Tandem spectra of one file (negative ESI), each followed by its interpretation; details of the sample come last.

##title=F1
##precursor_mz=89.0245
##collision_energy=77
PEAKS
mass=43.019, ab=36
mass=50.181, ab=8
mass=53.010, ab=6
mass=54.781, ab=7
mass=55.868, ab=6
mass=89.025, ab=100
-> Composition C3H5O3-; not identified further. This scan alone may not settle the call. Retention time: 18.0 min.
Assigned peaks: 89.025: C3H5O3- (precursor) | 43.019: C2H3O- (loss of CH2O2)

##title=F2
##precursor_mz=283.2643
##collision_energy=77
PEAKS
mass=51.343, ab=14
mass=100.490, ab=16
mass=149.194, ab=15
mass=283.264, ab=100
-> Composition C18H35O2-; not identified further. This scan alone may not settle the call. Retention time: 17.9 min.

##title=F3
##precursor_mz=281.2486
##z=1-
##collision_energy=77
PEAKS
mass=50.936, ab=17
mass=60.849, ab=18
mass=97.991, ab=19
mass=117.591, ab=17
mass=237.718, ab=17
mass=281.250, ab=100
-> Composition C18H33O2-; not identified further. This scan alone may not settle the call. Retention time: 18.0 min.

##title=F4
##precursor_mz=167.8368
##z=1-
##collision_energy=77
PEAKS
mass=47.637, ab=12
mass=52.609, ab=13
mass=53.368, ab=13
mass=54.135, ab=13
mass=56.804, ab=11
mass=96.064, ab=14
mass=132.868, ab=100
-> Reads as inorganic or metal-containing ion. This scan alone may not settle the call. Retention time: 18.0 min.

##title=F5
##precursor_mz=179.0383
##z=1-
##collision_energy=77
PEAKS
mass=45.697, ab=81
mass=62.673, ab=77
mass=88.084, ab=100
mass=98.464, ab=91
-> Ion formula probably C6H11O4S-. This scan alone may not settle the call. Some main peaks are unassigned, so the spectrum may be mixed. Retention time: 18.0 min.

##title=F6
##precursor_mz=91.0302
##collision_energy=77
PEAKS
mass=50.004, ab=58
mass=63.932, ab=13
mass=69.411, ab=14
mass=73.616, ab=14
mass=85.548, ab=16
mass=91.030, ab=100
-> C5H3N2-; most likely C5H4N2 as [M-H]-. No structure assigned. This scan alone may not settle the call. Retention time: 17.9 min.
Assigned peaks: 91.030: C5H3N2- (precursor) | 50.004: C3N- (loss of C2H3N)
Possible structures for C5H4N2 [M-H]- (probability): Pyrrole-2-carbonitrile, N#Cc1ccc[nH]1, p=33% | 1H-pyrrole-3-carbonitrile, N#Cc1cc[nH]c1, p=5% | none of these, p=62%

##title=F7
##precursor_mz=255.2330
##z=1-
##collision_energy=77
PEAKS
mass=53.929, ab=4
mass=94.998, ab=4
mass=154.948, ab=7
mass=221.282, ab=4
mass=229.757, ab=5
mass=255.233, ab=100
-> Ion formula probably C16H31O2-. Retention time: 18.0 min.

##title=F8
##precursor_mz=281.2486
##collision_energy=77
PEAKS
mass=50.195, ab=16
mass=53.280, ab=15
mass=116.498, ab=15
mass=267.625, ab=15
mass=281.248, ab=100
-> Composition C18H33O2-; not identified further. This scan alone may not settle the call. Retention time: 17.9 min.

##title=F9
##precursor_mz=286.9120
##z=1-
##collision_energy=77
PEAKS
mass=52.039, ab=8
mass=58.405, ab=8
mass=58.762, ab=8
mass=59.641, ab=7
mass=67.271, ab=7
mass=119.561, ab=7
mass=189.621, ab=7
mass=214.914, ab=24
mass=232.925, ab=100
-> Reads as inorganic or metal-containing ion. This scan alone may not settle the call. Retention time: 18.0 min.

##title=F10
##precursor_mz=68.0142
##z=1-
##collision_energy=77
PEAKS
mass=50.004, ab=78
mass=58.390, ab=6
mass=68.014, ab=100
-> C3H2NO-; most likely C3H3NO as [M-H]-. No structure assigned. This scan alone may not settle the call. Retention time: 18.0 min.
Assigned peaks: 68.014: C3H2NO- (precursor) | 50.004: C3N- (loss of H2O)

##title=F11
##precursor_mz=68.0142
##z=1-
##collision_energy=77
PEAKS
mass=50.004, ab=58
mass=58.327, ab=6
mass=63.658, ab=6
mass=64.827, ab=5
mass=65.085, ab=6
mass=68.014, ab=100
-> C3H2NO-; most likely C3H3NO as [M-H]-. No structure assigned. Retention time: 17.9 min.
Assigned peaks: 68.014: C3H2NO- (precursor) | 50.004: C3N- (loss of H2O)

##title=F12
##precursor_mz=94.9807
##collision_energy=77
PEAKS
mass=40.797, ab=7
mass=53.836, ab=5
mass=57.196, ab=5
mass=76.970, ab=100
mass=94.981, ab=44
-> Composition CH3O3S-; not identified further. This scan alone may not settle the call. Retention time: 17.9 min.
Assigned peaks: 94.981: CH3O3S- (precursor) | 76.970: CHO2S- (loss of H2O)
Possible structures for CH4O3S [M-H]- (probability): Methanesulfonic acid, CS(=O)(=O)O, p=26% | C=S(=O)(O)O, p=6% | hydroxymethanesulfinic acid, O=S(O)CO, p=3% | none of these, p=65%

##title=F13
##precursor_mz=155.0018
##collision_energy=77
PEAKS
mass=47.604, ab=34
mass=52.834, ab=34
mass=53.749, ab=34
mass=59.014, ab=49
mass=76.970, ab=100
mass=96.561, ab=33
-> Ion formula probably C3H7O5S-. Retention time: 18.0 min.
Assigned peaks: 76.970: CHO2S- (loss of C2H6O3) | 59.014: C2H3O2- (loss of CH4O3S)
Possible structures (probability): LLQ, O=S(=O)(O)CC(O)CO as [M-H]-, p=6% | methyl hydroxymethanesulfinate, COS(=O)CO as [M+HCOO]-, p=4% | 1,2,3-trihydroxypropane-1-sulfinic acid, O=S(O)C(O)C(O)CO as [M-H]-, p=4% | none of these, p=86%

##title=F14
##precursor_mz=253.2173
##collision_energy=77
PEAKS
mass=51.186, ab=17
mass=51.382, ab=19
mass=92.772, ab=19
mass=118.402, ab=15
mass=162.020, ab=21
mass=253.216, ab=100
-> Composition C16H29O2-; not identified further. This scan alone may not settle the call. Retention time: 17.9 min.

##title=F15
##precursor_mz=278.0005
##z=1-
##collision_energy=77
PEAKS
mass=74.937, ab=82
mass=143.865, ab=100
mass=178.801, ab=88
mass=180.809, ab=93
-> Reads as inorganic or metal-containing ion. Retention time: 17.9 min.

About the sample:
Sample origin: Escherichia coli
MS platform: Thermo Orbitrap Exploris 240
Run details: strain: clinical isolate; dose: 4x MIC; time: 0 h; material: bacterial cell pellet
Data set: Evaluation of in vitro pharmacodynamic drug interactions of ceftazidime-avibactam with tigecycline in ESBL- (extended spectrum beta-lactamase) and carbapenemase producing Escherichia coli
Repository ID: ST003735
